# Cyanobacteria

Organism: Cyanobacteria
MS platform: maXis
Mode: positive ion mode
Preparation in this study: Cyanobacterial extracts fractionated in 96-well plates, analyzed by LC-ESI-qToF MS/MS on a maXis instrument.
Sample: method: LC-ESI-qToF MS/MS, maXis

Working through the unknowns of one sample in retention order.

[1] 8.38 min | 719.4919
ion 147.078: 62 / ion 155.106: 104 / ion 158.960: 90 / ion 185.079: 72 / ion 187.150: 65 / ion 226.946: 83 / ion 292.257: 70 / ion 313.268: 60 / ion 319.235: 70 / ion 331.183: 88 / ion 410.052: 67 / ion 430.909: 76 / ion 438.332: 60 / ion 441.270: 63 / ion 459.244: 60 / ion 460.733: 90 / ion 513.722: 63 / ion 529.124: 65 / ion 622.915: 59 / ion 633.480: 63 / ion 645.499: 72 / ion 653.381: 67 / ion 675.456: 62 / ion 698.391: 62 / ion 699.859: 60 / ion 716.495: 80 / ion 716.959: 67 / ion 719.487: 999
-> The ion is C36H72NaO12+. Another ion of the same compound would help confirm this.

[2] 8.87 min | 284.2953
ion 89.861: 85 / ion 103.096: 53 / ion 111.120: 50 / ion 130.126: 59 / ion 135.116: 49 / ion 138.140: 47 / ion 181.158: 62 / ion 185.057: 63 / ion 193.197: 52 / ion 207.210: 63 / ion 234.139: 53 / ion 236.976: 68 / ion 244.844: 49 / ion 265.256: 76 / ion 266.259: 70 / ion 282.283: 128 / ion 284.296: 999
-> Ion formula probably C18H38NO+.

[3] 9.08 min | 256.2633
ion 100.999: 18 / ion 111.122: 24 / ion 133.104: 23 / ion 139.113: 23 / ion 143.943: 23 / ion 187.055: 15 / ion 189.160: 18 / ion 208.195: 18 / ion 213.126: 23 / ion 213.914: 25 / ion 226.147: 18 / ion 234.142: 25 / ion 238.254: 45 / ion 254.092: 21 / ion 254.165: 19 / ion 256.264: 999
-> Ion formula probably C16H34NO+. This scan alone may not settle the call.

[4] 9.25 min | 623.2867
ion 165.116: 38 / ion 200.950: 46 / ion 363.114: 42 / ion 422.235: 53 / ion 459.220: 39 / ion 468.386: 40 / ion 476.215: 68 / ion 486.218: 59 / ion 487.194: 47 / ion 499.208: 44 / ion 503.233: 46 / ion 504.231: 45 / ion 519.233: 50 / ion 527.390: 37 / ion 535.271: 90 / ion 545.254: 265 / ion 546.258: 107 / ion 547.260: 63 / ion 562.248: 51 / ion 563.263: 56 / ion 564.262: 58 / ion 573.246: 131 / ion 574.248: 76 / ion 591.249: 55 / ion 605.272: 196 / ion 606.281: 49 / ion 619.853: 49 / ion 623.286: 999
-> C36H39N4O6+; most likely C36H38N4O6 as [M+H]+. No structure assigned. Class: Tetrapyrroles and derivatives. This scan alone may not settle the call.
Peaks:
  363.114 C24H15N2O2+
  486.218 C32H28N3O2+
  499.208 C31H31O6+
  504.231 C32H30N3O3+
  535.271 C33H35N4O3+ (C3H4O3 lost)
  545.254 C34H33N4O3+ (C2H6O3 lost)
  563.263 C34H35N4O4+ (C2H4O2 lost)
  573.246 C35H33N4O4+ (CH6O2 lost)
  605.272 C36H37N4O5+ (H2O lost)
  623.286 C36H39N4O6+ precursor

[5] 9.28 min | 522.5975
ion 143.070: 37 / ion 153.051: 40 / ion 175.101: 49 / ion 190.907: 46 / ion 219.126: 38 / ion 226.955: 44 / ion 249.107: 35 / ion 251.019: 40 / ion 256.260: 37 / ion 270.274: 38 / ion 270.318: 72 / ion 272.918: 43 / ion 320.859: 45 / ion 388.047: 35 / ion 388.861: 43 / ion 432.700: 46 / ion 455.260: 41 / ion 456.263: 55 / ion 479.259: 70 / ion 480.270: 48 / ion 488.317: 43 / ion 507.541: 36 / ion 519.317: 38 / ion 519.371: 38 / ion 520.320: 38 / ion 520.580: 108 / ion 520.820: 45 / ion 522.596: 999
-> Ion formula probably C36H76N+.

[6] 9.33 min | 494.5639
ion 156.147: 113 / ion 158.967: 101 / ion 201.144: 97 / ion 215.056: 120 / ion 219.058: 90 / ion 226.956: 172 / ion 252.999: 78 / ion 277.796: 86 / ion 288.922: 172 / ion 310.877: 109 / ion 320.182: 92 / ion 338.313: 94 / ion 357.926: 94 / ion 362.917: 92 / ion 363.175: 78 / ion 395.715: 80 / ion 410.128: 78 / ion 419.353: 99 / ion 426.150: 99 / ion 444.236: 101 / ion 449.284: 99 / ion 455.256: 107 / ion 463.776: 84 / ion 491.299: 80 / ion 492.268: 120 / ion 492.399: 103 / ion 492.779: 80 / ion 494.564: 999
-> Ion formula probably C34H72N+. This scan alone may not settle the call.

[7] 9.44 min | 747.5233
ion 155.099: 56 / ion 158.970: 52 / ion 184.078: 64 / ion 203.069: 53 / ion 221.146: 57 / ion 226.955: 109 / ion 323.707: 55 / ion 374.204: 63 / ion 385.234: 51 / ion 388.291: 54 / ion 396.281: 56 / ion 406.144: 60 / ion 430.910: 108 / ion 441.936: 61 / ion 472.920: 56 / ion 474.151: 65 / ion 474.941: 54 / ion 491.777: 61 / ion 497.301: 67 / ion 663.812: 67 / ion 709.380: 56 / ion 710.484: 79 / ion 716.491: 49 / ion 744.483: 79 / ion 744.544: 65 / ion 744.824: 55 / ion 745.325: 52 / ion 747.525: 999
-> The ion is C38H76NaO12+. Another ion of the same compound would help confirm this.

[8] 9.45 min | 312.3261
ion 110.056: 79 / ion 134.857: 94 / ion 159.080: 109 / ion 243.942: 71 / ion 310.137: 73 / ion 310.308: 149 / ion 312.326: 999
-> Ion formula probably C20H42NO+.

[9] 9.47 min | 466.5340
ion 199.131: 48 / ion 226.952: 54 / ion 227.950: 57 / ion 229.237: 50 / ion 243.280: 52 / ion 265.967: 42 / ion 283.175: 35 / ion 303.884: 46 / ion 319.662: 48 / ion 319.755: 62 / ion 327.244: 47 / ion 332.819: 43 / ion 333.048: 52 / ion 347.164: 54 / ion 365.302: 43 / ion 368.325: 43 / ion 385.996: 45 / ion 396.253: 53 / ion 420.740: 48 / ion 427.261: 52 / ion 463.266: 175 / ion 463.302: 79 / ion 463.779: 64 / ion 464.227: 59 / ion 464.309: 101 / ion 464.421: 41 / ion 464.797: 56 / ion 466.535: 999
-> Ion formula probably C32H68N+. This scan alone may not settle the call.

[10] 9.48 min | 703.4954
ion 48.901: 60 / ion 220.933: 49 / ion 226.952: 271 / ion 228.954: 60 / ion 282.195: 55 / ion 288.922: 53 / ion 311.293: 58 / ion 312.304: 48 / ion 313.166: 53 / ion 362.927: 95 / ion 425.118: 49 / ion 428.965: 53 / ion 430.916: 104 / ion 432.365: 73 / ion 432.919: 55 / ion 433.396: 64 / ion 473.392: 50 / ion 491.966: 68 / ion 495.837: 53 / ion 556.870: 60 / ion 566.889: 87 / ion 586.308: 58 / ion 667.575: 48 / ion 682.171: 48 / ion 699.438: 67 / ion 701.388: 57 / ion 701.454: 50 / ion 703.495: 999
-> The ion is C36H72NaO11+. Another ion of the same compound would help confirm this.

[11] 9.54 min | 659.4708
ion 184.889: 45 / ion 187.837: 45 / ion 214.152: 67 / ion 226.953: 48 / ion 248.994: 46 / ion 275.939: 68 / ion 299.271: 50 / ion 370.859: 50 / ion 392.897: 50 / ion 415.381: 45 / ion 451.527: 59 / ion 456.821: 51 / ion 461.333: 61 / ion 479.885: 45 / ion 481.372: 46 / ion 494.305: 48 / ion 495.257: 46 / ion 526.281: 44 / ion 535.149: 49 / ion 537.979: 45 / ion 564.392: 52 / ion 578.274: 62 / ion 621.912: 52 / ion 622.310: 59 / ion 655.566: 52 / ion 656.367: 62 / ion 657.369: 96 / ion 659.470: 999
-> The ion is C34H68NaO10+. Another ion of the same compound would help confirm this.

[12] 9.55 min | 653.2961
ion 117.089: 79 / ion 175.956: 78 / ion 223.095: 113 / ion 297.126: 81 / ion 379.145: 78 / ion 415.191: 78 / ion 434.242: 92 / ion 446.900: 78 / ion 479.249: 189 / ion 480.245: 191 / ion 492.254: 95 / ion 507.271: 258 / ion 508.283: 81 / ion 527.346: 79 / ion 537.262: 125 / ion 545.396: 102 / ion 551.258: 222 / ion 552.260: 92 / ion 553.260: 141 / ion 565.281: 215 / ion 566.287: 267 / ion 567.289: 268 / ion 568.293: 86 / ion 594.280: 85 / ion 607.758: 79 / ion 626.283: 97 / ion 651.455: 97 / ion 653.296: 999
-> Ion formula probably C37H41N4O7+. This scan alone may not settle the call.
Peaks:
  379.145 C25H19N2O2+
  434.242 C26H32N3O3+
  551.258 C34H35N2O5+
  565.281 C34H37N4O4+ (C3H4O3 lost)
  567.289 C35H39N2O5+ (C2H2N2O2 lost)
  626.283 C36H40N3O7+ (HCN lost)
  653.296 C37H41N4O7+ precursor

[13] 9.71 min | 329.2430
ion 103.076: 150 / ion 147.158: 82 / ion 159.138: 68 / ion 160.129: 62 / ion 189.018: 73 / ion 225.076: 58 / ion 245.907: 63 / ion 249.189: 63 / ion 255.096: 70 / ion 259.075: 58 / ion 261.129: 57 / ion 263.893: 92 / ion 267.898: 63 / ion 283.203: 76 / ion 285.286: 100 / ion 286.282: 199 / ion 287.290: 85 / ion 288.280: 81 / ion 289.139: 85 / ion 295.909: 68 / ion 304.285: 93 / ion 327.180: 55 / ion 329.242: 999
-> Ion formula probably C20H34NaO2+. Another ion of the same compound would help confirm this.

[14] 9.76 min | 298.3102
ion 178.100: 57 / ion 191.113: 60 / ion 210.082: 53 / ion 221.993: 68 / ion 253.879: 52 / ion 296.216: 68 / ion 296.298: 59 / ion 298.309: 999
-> Ion formula probably C19H40NO+.

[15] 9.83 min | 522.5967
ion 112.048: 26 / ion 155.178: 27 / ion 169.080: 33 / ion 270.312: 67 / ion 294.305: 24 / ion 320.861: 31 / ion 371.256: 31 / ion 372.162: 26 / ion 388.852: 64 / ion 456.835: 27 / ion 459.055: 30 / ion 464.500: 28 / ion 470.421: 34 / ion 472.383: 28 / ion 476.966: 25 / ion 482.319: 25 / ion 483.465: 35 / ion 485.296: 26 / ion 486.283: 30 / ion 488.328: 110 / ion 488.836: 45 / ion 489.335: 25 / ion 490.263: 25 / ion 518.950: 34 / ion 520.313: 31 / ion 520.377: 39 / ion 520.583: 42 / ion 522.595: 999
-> Ion formula probably C36H76N+.

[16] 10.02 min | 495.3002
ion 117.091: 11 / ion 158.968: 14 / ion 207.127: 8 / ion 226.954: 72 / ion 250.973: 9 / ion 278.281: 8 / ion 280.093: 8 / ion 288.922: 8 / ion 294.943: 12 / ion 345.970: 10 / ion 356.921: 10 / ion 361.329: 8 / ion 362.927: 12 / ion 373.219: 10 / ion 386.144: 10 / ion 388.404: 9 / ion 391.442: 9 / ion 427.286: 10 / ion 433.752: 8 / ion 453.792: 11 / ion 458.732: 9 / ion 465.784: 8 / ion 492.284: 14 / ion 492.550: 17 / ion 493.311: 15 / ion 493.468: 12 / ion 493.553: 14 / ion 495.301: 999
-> The ion is C29H45NaO3P+. Another ion of the same compound would help confirm this.

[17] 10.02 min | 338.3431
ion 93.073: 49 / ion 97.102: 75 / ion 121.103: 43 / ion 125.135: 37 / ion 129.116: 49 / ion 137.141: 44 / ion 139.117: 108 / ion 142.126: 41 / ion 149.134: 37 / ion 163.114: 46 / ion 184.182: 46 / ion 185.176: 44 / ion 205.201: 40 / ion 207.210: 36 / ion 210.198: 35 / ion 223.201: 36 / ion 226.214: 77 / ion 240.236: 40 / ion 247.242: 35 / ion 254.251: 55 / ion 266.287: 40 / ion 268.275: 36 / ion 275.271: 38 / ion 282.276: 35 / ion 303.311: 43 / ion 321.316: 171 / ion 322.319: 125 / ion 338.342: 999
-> Probably FA 22:1 amide, C22H43NO, as [M+H]+.

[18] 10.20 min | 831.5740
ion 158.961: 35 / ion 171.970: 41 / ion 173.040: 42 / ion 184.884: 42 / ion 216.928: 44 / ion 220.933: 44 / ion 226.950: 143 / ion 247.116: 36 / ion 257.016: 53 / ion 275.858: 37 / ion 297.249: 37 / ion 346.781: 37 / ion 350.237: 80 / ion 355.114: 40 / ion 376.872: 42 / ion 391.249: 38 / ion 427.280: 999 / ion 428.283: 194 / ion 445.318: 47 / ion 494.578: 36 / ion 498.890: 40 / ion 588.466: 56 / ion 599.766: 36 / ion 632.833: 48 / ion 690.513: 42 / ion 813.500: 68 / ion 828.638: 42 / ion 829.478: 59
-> Ion formula probably C50H80NaO8+.

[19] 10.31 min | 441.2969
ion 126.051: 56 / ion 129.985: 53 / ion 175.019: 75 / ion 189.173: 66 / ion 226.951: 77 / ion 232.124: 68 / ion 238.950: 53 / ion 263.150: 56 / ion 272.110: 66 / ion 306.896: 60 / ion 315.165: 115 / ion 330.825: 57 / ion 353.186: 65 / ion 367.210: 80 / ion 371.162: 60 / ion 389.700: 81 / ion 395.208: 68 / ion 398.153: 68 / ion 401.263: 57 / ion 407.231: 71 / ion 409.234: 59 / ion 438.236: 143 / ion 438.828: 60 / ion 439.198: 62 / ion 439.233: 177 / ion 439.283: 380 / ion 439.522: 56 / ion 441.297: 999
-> Ion formula probably C26H42NaO4+. This scan alone may not settle the call.
